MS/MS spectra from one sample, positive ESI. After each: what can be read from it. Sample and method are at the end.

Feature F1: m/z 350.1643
350.164 100 C15H28NO6S+ (precursor)
132.012 62 C4H6NO2S+
212.111 54 C11H18NOS+
86.006 42 C3H4NS+
258.116 37 C12H20NO3S+
120.081 34 C8H10N+
97.011 29 C5H5S+
211.133 23 C12H19O3+
230.121 23 C11H20NO2S+
180.102 20 C10H14NO2+
332.153 19 C15H26NO5S+
109.101 17 C8H13+
159.092 16
86.097 15 C5H12N+
ID: Ion formula probably C15H28NO6S+. A better scan would help confirm this. Eluted at 500 s.
Chance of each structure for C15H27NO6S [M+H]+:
0.13 O=C(CCCCCCCC1NC(C(=O)O)CS1)OCC(O)CO (in silico)
0.87 none of these

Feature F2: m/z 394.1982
120.081 100 C8H10N+
235.108 62 C12H15N2O3+
180.102 31 C10H14NO2+
187.108 24 C8H15N2O3+
86.097 22 C5H12N+
175.087 15 C10H11N2O+
201.124 15 C9H17N2O3+
130.065 14 C9H8N+
72.081 11 C4H10N+
263.103 8 C13H15N2O4+
142.086 8 C7H12NO2+
190.087 7 C11H12NO2+
88.039 6 C3H6NO2+
217.098 6 C12H13N2O2+
ID: Likely formula C19H27N3O6 ([M+H]+, ion C19H28N3O6+). Class: Polypeptides. Eluted at 502 s.
Chance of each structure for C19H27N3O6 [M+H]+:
0.30 Asp-Phe-Leu, CC(C)CC(NC(=O)C(Cc1ccccc1)NC(=O)C(N)CC(=O)O)C(=O)O
0.18 Asp-Phe-Ile, CCC(C)C(NC(=O)C(Cc1ccccc1)NC(=O)C(N)CC(=O)O)C(=O)O
0.52 none of these

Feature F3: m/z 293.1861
86.097 100 C5H12N+
120.081 94 C8H10N+
180.102 86 C10H14NO2+
293.185 4 C16H25N2O3+ (precursor)
121.065 4 C8H9O+
163.076 3
ID: Likely COC(=O)C(Cc1ccccc1)NC(=O)C(N)CC(C)C or a close isomer (C16H24N2O3, [M+H]+). Eluted at 503 s.
Chance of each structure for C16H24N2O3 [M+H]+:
0.70 COC(=O)C(Cc1ccccc1)NC(=O)C(N)CC(C)C
0.30 none of these

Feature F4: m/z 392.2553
86.097 100 C5H12N+
120.081 98 C8H10N+
233.165 42 C14H21N2O+
279.170 16 C15H23N2O3+
261.160 14 C15H21N2O2+
199.181 7 C11H23N2O+
159.092 5 C10H11N2+
160.096 3
ID: [M+H]+ of C21H33N3O4; a weak lead is Phe-Leu-Ile, CCC(C)C(NC(=O)C(CC(C)C)NC(=O)C(N)Cc1ccccc1)C(=O)O or something close to it. Eluted at 504 s.

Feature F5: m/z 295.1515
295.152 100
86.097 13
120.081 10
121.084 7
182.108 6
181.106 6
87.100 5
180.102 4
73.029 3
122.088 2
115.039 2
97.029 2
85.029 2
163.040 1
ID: Small ions: 120.081 C8H10N+, 115.039 C5H7O3+, 97.029 C5H5O2+, 86.097 C5H12N+, 85.029 C4H5O2+, 73.029 C3H5O2+. Possible markers: 120.081 (phenylalanine immonium), 86.097 (leucine or isoleucine immonium). Eluted at 504 s.

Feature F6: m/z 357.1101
70.066 100 C4H8N+
357.110 77 C13H22N2NaO6S+ (precursor)
183.150 48 C10H19N2O+
86.097 27 C5H12N+
211.145 19 C11H19N2O2+
184.153 12
166.087 11 C9H12NO2+
71.069 9
210.077 9 C10H12NO4+
192.066 9 C10H10NO3+
212.148 7
146.118 6 C7H16NO2+
198.059 5 C9H12NO2S+
259.202 4
ID: Likely formula C13H22N2O6S ([M+Na]+, ion C13H22N2NaO6S+). This ion alone may not settle the call. Eluted at 507 s.

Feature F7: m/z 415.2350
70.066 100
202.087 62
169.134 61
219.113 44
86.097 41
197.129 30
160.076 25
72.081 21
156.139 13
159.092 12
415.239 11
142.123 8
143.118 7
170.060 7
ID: Ranked ion formulas (unconfirmed): C22H31N4O4+, score 0.19. Small ions: 169.134 C9H17N2O+, 159.092 C10H11N2+, 156.139 C9H18NO+, 142.123 C8H16NO+, 86.097 C5H12N+, 72.081 C4H10N+, 70.066 C4H8N+. Possible markers: 86.097 (leucine or isoleucine immonium), 70.066 (proline immonium). Eluted at 508 s.

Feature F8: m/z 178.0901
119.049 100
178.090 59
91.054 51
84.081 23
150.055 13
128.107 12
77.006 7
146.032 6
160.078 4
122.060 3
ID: Ion formula probably C7H16NO2S+. The call may need more than this one scan. Eluted at 509 s.

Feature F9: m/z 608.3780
86.097 100 C5H12N+
156.077 51 C6H10N3O2+
110.072 31 C5H8N3+
227.140 20 C11H19N2O3+
340.224 20
608.377 19 C29H50N7O7+ (precursor)
269.161 17
70.066 7 C4H8N+
312.228 4 C16H30N3O3+
251.151 4 C12H19N4O2+
147.044 4
177.055 4
120.081 3
72.081 3
ID: Likely formula C29H49N7O7 ([M+H]+, ion C29H50N7O7+). Eluted at 509 s.

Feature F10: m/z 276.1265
276.126 100 C12H22NO4S+ (precursor)
212.111 45 C11H18NOS+
154.123 31 C9H16NO+
132.012 31 C4H6NO2S+
97.011 29 C5H5S+
230.121 27 C11H20NO2S+
86.006 26 C3H4NS+
93.070 24 C7H9+
258.116 22 C12H20NO3S+
109.101 22 C8H13+
195.084 16 C11H15OS+
259.100 15 C12H19O4S+
172.134 13 C9H18NO2+
86.990 13 C3H3OS+
ID: Tentatively 2-(7-carboxyheptyl)-1,3-thiazolidine-4-carboxylic acid, O=C(O)CCCCCCCC1NC(C(=O)O)CS1 (C12H21NO4S, [M+H]+). Class: Carboxylic acids and derivatives. Eluted at 510 s.
Chance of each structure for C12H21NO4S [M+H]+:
0.68 2-(7-carboxyheptyl)-1,3-thiazolidine-4-carboxylic acid, O=C(O)CCCCCCCC1NC(C(=O)O)CS1
0.32 none of these

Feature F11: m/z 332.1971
202.087 100 C12H12NO2+
219.113 58 C12H15N2O2+
160.076 51 C10H10NO+
86.097 28 C5H12N+
332.197 9 C18H26N3O3+ (precursor)
159.092 8 C10H11N2+
132.081 8 C9H10N+
141.102 6 C7H13N2O+
170.060 5 C11H8NO+
ID: [M+H]+ of C18H25N3O3; a weak lead is COC(=O)C(Cc1c[nH]c2ccccc12)NC(=O)C(N)CC(C)C or something close to it. Eluted at 510 s.
Chance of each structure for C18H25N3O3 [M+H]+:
0.61 COC(=O)C(Cc1c[nH]c2ccccc12)NC(=O)C(N)CC(C)C
0.18 CCC(C)C(N)C(=O)NC(Cc1c[nH]c2ccccc12)C(=O)OC
0.21 none of these

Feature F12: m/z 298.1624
147.044 100 C9H7O2+
119.049 17 C8H7O+
298.162 13 C13H25NNaO5+ (precursor)
91.054 4 C7H7+
252.157 3
ID: Ion formula probably C13H25NNaO5+. This ion alone may not settle the call. Eluted at 513 s.

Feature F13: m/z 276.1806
134.081 100 C5H12NO3+
212.111 85
154.123 58 C9H16NO+
132.012 56
230.121 56
97.011 55
93.070 49 C7H9+
258.116 45
86.006 43
109.101 37 C8H13+
276.177 36
71.050 36 C4H7O+
70.066 28 C4H8N+
259.100 28
ID: Ion formula probably C13H26NO5+. Eluted at 513 s.

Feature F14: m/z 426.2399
120.081 100 C8H10N+
86.097 37 C5H12N+
233.165 27 C14H21N2O+
267.149 9 C17H19N2O+
261.160 6 C15H21N2O2+
ID: [M+H]+ of C24H31N3O4; a weak lead is Leu-Phe-Phe, CC(C)CC(N)C(=O)NC(Cc1ccccc1)C(=O)NC(Cc1ccccc1)C(=O)O or something close to it. Class: Polypeptides. Eluted at 514 s.
Chance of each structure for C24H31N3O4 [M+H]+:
0.25 Phe-Leu-Phe, CC(C)CC(NC(=O)C(N)Cc1ccccc1)C(=O)NC(Cc1ccccc1)C(=O)O
0.14 Leu-Phe-Phe, CC(C)CC(N)C(=O)NC(Cc1ccccc1)C(=O)NC(Cc1ccccc1)C(=O)O
0.04 Phe-Phe-Leu, CC(C)CC(NC(=O)C(Cc1ccccc1)NC(=O)C(N)Cc1ccccc1)C(=O)O
0.03 Phe-Ile-Phe, CCC(C)C(NC(=O)C(N)Cc1ccccc1)C(=O)NC(Cc1ccccc1)C(=O)O
0.54 none of these

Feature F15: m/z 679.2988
337.118 100 C19H17N2O4+
166.087 76 C9H12NO2+
490.198 71 C27H28N3O6+
464.221 51
297.123 50 C17H17N2O3+
325.119 41 C18H17N2O4+
522.225 37 C28H32N3O7+
163.039 34 C9H7O3+
315.134 34 C17H19N2O4+
138.092 31 C8H12NO+
204.066 29 C11H10NO3+
299.139 29 C17H19N2O3+
309.123 25 C18H17N2O3+
293.128 23 C18H17N2O2+
ID: Tentatively Hv-NCC-1, COC(=O)C1C(=O)c2c([nH]c(Cc3[nH]c(C=O)c(C)c3CCO)c2C)C1c1[nH]c(CC2NC(=O)C(C(O)CO)=C2C)c(C)c1CCC(=O)O (C35H42N4O10, [M+H]+). Eluted at 517 s.
Chance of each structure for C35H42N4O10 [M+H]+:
0.58 Hv-NCC-1, COC(=O)C1C(=O)c2c([nH]c(Cc3[nH]c(C=O)c(C)c3CCO)c2C)C1c1[nH]c(CC2NC(=O)C(C(O)CO)=C2C)c(C)c1CCC(=O)O
0.42 none of these

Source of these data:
Species: Solanum lycopersicum
Acquired on: Q Exactive
This injection: material: Seed; method: Scherzo column, positive ESI, Q Exactive; extract: methanol-water (1:1)
Study: Tomato Endophyte Positive Mode
